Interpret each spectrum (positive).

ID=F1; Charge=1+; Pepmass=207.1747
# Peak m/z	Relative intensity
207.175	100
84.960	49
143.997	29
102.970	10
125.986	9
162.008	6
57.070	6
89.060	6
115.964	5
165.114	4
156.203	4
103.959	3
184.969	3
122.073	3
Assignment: Best ion formula, uncertain: C14H23O+. This spectrum alone may not be enough to confirm it. Observed at 3.6 min.

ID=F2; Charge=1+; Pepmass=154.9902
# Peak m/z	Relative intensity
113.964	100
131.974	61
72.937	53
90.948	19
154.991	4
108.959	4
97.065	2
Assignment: Likely inorganic or metal-containing ion. Observed at 3.3 min.

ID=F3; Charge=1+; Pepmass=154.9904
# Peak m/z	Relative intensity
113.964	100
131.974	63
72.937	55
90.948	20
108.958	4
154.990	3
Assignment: Likely inorganic or metal-containing ion. Observed at 2.9 min.

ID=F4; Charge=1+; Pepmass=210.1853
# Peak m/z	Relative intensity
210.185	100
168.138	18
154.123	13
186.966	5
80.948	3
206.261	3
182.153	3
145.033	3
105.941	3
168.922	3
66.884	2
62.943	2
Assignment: Best ion formula, uncertain: C13H24NO+. Observed at 3.8 min.
Assigned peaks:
m/z 154.123 C9H16NO+ loss of C4H8
m/z 168.138 C10H18NO+ loss of C3H6
m/z 182.153 C11H20NO+ loss of C2H4
m/z 210.185 precursor
Candidates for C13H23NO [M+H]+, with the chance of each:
N-propan-2-yldeca-2,4-dienamide, CCCCCC=CC=CC(=O)NC(C)C, p=0.07
3-(2,2-dimethyloxan-4-yl)-4-methylpentanenitrile, CC(C)C(CC#N)C1CCOC(C)(C)C1, p=0.04
not listed, p=0.89

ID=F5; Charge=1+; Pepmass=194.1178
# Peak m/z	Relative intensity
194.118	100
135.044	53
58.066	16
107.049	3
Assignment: Ion C11H16NO2+, likely [M]+ of C11H16NO2; structure open. Observed at 1.6 min.
Assigned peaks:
m/z 58.066 C3H8N+
m/z 107.049 C7H7O+ loss of C4H9NO
m/z 135.044 C8H7O2+ loss of C3H9N
m/z 194.118 precursor
Candidates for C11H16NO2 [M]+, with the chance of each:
(4-carboxyphenyl)methyl-trimethylazanium, C[N+](C)(C)Cc1ccc(C(=O)O)cc1, p=0.51
(3-carboxyphenyl)methyl-trimethylazanium, C[N+](C)(C)Cc1cccc(C(=O)O)c1, p=0.06
not listed, p=0.43

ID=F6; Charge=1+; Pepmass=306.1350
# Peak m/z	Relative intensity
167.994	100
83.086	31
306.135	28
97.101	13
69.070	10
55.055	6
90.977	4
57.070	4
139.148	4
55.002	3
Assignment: Best ion formula, uncertain: C17H24NS2+. Observed at 3.9 min.
Assigned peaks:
m/z 55.055 C4H7+
m/z 57.070 C4H9+
m/z 69.070 C5H9+
m/z 83.086 C6H11+
m/z 97.101 C7H13+
m/z 167.994 C7H6NS2+
m/z 306.135 precursor

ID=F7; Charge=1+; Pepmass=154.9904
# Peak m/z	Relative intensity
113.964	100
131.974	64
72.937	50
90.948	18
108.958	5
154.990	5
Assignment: Likely inorganic or metal-containing ion. Observed at 3.8 min.

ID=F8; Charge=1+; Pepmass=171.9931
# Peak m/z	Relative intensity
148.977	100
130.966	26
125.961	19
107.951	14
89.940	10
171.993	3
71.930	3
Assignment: Likely inorganic or metal-containing ion. Observed at 2.3 min.

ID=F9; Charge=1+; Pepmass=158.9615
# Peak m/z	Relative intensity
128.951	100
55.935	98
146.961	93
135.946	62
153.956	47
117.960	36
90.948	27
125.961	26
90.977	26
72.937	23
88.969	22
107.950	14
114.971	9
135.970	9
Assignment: Likely inorganic or metal-containing ion. Observed at 1.8 min.

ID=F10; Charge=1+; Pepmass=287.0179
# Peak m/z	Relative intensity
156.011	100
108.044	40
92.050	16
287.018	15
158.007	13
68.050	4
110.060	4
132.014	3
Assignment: No formula scored well. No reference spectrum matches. Observed at 2.6 min.

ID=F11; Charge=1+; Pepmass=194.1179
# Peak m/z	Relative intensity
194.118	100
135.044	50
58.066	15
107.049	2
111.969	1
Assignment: Ion C11H16NO2+, likely [M]+ of C11H16NO2; structure open. Observed at 4.1 min.
Assigned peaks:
m/z 58.066 C3H8N+
m/z 135.044 C8H7O2+ loss of C3H9N
m/z 194.118 precursor
Candidates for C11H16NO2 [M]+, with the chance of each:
(4-carboxyphenyl)methyl-trimethylazanium, C[N+](C)(C)Cc1ccc(C(=O)O)cc1, p=0.51
(3-carboxyphenyl)methyl-trimethylazanium, C[N+](C)(C)Cc1cccc(C(=O)O)c1, p=0.06
not listed, p=0.43

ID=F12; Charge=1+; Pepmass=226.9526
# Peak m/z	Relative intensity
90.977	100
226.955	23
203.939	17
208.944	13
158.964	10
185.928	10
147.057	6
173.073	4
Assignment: Likely inorganic or metal-containing ion. Observed at 2.0 min.

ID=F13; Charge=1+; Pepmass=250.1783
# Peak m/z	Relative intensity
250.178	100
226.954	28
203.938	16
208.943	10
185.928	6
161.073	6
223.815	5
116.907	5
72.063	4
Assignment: Likely inorganic or metal-containing ion. Observed at 4.1 min.

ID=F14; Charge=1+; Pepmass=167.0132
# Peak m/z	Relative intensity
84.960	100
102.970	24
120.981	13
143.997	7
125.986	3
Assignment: Likely inorganic or metal-containing ion. Observed at 3.7 min.

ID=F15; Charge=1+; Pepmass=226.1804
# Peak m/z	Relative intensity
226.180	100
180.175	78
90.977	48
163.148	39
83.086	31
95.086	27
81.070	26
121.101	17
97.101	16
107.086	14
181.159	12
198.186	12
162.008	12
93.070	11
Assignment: Best ion formula, uncertain: C13H24NO2+. Observed at 3.8 min.
Assigned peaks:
m/z 81.070 C6H9+
m/z 83.086 C6H11+
m/z 93.070 C7H9+
m/z 95.086 C7H11+
m/z 97.101 C7H13+
m/z 107.086 C8H11+
m/z 121.101 C9H13+
m/z 163.148 C12H19+ loss of CH5NO2
m/z 180.175 C12H22N+ loss of CH2O2
m/z 181.159 C12H21O+ loss of CH3NO
m/z 198.186 C12H24NO+ loss of CO
m/z 226.180 precursor

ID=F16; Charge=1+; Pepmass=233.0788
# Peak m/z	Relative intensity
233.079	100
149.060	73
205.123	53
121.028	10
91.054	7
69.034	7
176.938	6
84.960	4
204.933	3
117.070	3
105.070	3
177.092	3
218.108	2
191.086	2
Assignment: Ion C11H14NaO4+, likely [M+Na]+ of C11H14O4; structure open. Observed at 4.0 min.
Assigned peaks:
m/z 69.034 C4H5O+
m/z 91.054 C7H7+
m/z 105.070 C8H9+
m/z 117.070 C9H9+
m/z 121.028 C7H5O2+
m/z 149.060 C9H9O2+ loss of C2H5NaO2
m/z 233.079 precursor
Candidates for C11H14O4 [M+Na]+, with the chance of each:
2-hydroxyethyl 4-ethoxybenzoate, CCOc1ccc(C(=O)OCCO)cc1 (in silico), p=0.11
not listed, p=0.89

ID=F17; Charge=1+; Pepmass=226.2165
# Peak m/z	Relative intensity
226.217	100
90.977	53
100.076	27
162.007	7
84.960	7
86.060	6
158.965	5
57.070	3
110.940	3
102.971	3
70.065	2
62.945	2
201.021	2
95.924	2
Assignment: Best ion formula, uncertain: C14H28NO+. This spectrum alone may not be enough to confirm it. Observed at 3.9 min.

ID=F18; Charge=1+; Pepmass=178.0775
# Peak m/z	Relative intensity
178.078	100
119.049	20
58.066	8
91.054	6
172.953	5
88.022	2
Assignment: No formula scored well. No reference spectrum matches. Observed at 3.8 min.

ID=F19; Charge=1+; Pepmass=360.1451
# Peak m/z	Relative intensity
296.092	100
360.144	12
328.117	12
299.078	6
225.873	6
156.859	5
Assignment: Ion C19H22NO6+, likely [M+H]+ of C19H21NO6; structure open. Observed at 2.6 min.
Assigned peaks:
m/z 296.092 C17H14NO4+ loss of C2H8O2
m/z 360.144 precursor
Candidates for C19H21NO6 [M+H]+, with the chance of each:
COCCCN1C(=O)C(=Cc2ccc3c(c2)OCO3)C(C(=O)OC)=C1C, p=0.40
COC(=O)C1=C(C)NC(C)=C(C(=O)OC)C1c1ccc(C(=O)OC)cc1, p=0.31
CCOc1cc(Nc2cccc(C(=O)OC)c2C(=O)OC)ccc1OC, p=0.04
not listed, p=0.25

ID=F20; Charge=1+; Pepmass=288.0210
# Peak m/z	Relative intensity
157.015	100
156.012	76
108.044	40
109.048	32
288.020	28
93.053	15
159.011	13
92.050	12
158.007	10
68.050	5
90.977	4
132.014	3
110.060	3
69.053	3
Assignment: [M+H]+ of C10H10ClN3O3S; best candidate, uncertain: Cc1onc(NS(=O)(=O)c2ccc(N)cc2)c1Cl. Observed at 2.7 min.
Assigned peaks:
m/z 68.050 C4H6N+
m/z 92.050 C6H6N+
m/z 108.044 C6H6NO+
m/z 156.012 C6H6NO2S+
m/z 159.011 C6H7O3S+
m/z 288.020 precursor
Candidates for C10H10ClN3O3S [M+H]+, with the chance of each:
Cc1onc(NS(=O)(=O)c2ccc(N)cc2)c1Cl, p=0.65
not listed, p=0.35

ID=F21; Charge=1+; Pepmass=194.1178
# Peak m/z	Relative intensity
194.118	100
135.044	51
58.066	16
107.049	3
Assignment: Ion C11H16NO2+, likely [M]+ of C11H16NO2; structure open. Observed at 3.4 min.
Assigned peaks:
m/z 58.066 C3H8N+
m/z 107.049 C7H7O+ loss of C4H9NO
m/z 135.044 C8H7O2+ loss of C3H9N
m/z 194.118 precursor
Candidates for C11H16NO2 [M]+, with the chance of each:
(4-carboxyphenyl)methyl-trimethylazanium, C[N+](C)(C)Cc1ccc(C(=O)O)cc1, p=0.51
(3-carboxyphenyl)methyl-trimethylazanium, C[N+](C)(C)Cc1cccc(C(=O)O)c1, p=0.06
not listed, p=0.43

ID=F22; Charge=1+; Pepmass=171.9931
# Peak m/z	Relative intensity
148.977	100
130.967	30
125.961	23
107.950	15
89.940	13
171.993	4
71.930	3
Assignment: Likely inorganic or metal-containing ion. Observed at 2.7 min.

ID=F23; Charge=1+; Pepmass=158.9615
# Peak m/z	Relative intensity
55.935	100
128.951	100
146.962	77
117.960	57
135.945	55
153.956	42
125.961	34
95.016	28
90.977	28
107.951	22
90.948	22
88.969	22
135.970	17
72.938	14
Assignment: Likely inorganic or metal-containing ion. Observed at 2.4 min.

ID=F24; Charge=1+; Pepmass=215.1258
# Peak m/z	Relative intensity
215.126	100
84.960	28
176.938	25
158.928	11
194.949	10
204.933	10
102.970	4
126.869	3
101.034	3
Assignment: Likely inorganic or metal-containing ion. Observed at 2.1 min.

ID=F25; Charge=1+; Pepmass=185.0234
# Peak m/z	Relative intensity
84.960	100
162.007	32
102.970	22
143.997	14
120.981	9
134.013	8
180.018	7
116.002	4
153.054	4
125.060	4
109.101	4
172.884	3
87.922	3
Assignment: Probably not a sample metabolite as such: calcium adduct ion, CaC5H9N2O3+. Observed at 3.8 min.

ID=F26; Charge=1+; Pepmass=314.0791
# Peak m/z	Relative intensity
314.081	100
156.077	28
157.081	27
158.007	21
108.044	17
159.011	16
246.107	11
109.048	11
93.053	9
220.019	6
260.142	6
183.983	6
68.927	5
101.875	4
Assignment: No formula scored well. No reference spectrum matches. Observed at 3.3 min.

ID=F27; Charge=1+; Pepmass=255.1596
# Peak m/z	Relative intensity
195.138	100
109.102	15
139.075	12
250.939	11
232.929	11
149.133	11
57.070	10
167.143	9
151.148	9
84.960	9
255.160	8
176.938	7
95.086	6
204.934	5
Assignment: Ion C14H23O4+, likely [M+H]+ of C14H22O4; structure open. Observed at 4.1 min.
Assigned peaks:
m/z 57.070 C4H9+
m/z 95.086 C7H11+
m/z 109.102 C8H13+
m/z 139.075 C8H11O2+
m/z 149.133 C11H17+
m/z 151.148 C11H19+
m/z 167.143 C11H19O+ loss of C3H4O3
m/z 195.138 C12H19O2+ loss of C2H4O2
m/z 255.160 precursor

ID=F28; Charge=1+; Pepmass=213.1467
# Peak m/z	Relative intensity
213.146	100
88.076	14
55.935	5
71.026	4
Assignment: Best ion formula, uncertain: C10H22NaO3+. This scan alone may not settle the call. Observed at 3.5 min.

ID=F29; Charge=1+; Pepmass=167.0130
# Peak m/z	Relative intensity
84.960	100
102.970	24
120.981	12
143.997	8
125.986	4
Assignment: Likely inorganic or metal-containing ion. Observed at 2.7 min.

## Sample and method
MS platform: Q Exactive
Run type: standard
Title: Bacteriophage
Tags: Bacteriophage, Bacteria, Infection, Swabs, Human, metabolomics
